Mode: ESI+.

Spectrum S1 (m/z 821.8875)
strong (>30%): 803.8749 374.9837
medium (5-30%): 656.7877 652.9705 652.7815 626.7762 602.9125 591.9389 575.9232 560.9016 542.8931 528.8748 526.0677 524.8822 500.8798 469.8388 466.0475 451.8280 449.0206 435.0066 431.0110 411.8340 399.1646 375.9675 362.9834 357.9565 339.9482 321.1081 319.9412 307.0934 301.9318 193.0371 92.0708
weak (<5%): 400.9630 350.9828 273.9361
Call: The ion is C32H24Br3KN3O6+. Retention time: 32 s.
Fragment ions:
803.8749 C32H22Br3KN3O5+ (H2O lost)
193.0371 C7H10KN2O2+
92.0708 C3H10NO2+

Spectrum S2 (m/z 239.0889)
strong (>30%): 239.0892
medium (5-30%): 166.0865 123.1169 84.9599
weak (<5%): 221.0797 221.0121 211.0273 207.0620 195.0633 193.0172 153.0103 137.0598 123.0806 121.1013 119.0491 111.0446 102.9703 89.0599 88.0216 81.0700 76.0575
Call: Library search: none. Formula: undetermined. Fragments with one fitting formula: 89.0599 C4H9O2+, 81.0700 C6H9+. Retention time: 38 s.

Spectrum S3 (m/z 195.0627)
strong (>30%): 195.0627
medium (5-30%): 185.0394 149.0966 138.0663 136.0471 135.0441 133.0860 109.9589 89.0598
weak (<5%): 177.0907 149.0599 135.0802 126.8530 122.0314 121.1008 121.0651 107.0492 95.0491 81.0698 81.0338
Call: Best ion formula, uncertain: C8H12NaO4+. Retention time: 46 s.

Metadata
Organism or sample type: Marinobacter
Mass spectrometer: Q Exactive
Preparation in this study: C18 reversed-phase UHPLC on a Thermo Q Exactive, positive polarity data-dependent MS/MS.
Study: Bacterial inhibitory zone exp 20190118
Repository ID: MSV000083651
